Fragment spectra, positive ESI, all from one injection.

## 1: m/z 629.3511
185.043;18.4[C6H10NaO5+] 203.052;16.2 204.060;3.5 351.188;2.0 369.196;5.3
370.199;3.1 449.287;2.8 467.299;96.3[C24H44NaO7+] 468.303;31.5 469.307;4.5
629.352;100.0[precursor]
Interpretation: Likely formula C30H54O12 ([M+Na]+, ion C30H54NaO12+). This scan alone may not settle the call. Eluted at 437 s.
Candidates for C30H54O12 [M+Na]+, with the chance of each: 0.06 CCCCCCCCC=CCCCCCCCC(=O)OCC1OC(CO)(OC2OC(CO)C(O)C(O)C2O)C(O)C1O; 0.05 CCCCCCCCC=CCCCCCCCC(=O)OC1C(O)C(CO)OC1(CO)OC1OC(CO)C(O)C(O)C1O; 0.04 CCCCCCCCC=CCCCCCCCC(=O)OCC1OC(OC2OC(CO)C(O)C(O)C2O)C(O)C(O)C1O; 0.03 CCCCCCCCC=CCCCCCCCC(=O)OCC1(OC2OC(CO)C(O)C(O)C2O)OC(CO)C(O)C1O; 0.82 not listed

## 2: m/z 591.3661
83.086;7.3[C6H11+] 95.086;7.2[C7H11+] 109.102;29.7[C8H13+] 149.133;4.8[C11H17+] 155.010;8.2
155.107;13.5[C9H15O2+] 173.117;8.8[C9H17O3+] 229.144;16.4[C12H21O4+] 265.252;8.5[C18H33O+] 309.107;4.6
365.105;4.6 493.390;100.0[C30H53O5+ (H3PO4 lost)] 494.393;41.4 495.399;9.3 588.555;36.1
589.559;9.8
Interpretation: A weak lead: PA 27:2;O, C30H55O9P, [M+H]+. Eluted at 523 s.

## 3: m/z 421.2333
131.002;4.4 146.982;57.3[C2H5NaO4P+] 147.988;3.2 149.013;7.5 167.020;3.2
191.040;3.1 203.047;8.2 221.054;25.2 285.113;4.4 321.145;56.5[C12H27NaO6P+]
322.147;4.3 351.182;5.0 369.195;4.3 419.183;57.0 421.233;100.0[precursor]
Interpretation: [M+Na]+ of C18H39O7P, probably Tri(butoxyethyl)phosphate, CCCCOCCOP(=O)(OCCOCCCC)OCCOCCCC. Class: Organic phosphoric acids and derivatives. This scan alone may not settle the call. Eluted at 437 s.
Candidates for C18H39O7P [M+Na]+, with the chance of each: 0.85 Tri(butoxyethyl)phosphate, CCCCOCCOP(=O)(OCCOCCCC)OCCOCCCC; 0.15 not listed

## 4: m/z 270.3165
149.012;1.3 156.176;4.2[C10H22N+] 158.191;35.9[C10H24N+] 159.195;2.4 167.025;1.1
270.316;100.0[precursor]
Interpretation: [M]+ of C18H40N, probably Dimethyldioctylammonium, CCCCCCCC[N+](C)(C)CCCCCCCC. Eluted at 402 s.
Candidates for C18H40N [M]+, with the chance of each: 0.83 Dimethyldioctylammonium, CCCCCCCC[N+](C)(C)CCCCCCCC; 0.17 not listed

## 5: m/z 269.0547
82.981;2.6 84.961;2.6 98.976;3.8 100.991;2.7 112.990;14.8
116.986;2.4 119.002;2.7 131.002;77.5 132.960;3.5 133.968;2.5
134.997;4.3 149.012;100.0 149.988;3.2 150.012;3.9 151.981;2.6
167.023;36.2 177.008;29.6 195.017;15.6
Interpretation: Reads as metal adduct ion. Eluted at 802 s.

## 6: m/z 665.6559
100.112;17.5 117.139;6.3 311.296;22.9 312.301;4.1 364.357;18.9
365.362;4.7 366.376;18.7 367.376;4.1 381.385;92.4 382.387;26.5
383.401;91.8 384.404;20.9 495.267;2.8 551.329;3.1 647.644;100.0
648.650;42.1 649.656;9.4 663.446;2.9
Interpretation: Small ions: 117.139 C6H17N2+, 100.112 C6H14N+. Eluted at 679 s.

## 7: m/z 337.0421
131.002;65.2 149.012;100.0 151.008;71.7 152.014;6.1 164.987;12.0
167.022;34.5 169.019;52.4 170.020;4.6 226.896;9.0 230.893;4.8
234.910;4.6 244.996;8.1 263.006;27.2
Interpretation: Reads as metal adduct ion. Eluted at 803 s.

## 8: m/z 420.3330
171.139;100.0[C10H19O2+] 172.142;10.6 185.041;3.3 203.053;2.6 365.112;3.3
Interpretation: Tentative composition C22H46NO6+. Eluted at 519 s.

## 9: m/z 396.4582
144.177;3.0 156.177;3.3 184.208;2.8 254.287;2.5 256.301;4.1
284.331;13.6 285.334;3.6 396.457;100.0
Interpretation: Formula candidates: C27H58N+ 0.53. Under C27H58N+: fragment formulas: 284.331 C19H42N+, 256.301 C17H38N+. Eluted at 535 s.

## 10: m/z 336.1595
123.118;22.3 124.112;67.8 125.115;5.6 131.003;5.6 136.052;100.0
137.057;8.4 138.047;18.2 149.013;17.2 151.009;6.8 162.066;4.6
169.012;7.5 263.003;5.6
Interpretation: Formula candidates: C13H26N3O5S+ 0.10. Small ions: 124.112 C8H14N+, 123.118 C9H15+. Eluted at 365 s.

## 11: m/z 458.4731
91.055;6.9[C7H7+] 123.043;1.7 198.224;2.6 212.239;51.1[C14H30N+] 213.242;11.9
366.411;81.2[C25H52N+ (C7H8 lost)] 367.413;17.7 368.418;3.0 458.473;100.0[precursor]
Interpretation: Likely benzyl-didodecyl-methylazanium, CCCCCCCCCCCC[N+](C)(CCCCCCCCCCCC)Cc1ccccc1 or a close isomer (C32H60N, [M]+). Eluted at 588 s.
Candidates for C32H60N [M]+, with the chance of each: 0.76 benzyl-didodecyl-methylazanium, CCCCCCCCCCCC[N+](C)(CCCCCCCCCCCC)Cc1ccccc1; 0.24 not listed

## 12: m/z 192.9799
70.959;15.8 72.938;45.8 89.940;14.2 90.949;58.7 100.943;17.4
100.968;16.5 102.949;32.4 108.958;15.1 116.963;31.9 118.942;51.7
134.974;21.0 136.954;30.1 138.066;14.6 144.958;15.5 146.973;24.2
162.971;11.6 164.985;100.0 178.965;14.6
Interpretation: Reads as inorganic or metal-containing ion. Eluted at 805 s.

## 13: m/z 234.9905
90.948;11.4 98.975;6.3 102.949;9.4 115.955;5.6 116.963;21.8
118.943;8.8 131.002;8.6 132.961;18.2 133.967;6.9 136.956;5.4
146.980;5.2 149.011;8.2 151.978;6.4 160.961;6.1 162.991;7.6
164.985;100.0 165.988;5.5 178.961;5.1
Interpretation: Reads as inorganic or metal-containing ion. Eluted at 814 s.

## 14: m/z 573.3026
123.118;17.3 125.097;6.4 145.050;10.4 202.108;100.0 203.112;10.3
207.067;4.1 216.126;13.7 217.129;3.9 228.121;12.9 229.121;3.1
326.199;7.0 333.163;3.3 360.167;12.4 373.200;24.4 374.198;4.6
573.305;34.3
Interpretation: Small ions: 125.097 C8H13O+, 123.118 C9H15+. Eluted at 269 s.

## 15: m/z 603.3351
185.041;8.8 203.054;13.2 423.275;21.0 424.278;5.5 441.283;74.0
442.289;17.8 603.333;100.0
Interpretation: Mass differences fit C6H10O5 to 441.283, C6H12O6 to 423.275. Eluted at 427 s.

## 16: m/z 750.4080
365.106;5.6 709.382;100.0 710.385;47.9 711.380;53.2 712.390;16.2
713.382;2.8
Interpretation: Formula candidates: C37H61NNaO13+ 0.09. Eluted at 787 s.

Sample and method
Source given for the study: food fermentation metagenome
Mass spectrometer: maXis
Preparation in this study: Standard ethanol extraction; C18 reversed-phase UHPLC; Bruker maXis Impact QTOF, positive mode data-dependent MS/MS.
This injection: extract: ethanol; method: C18 UHPLC, positive mode, maXis Impact; material: vanilla almond-pressed juicery; beverage type: plant
Data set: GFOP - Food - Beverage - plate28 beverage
Tags: food, beverage, GFOP
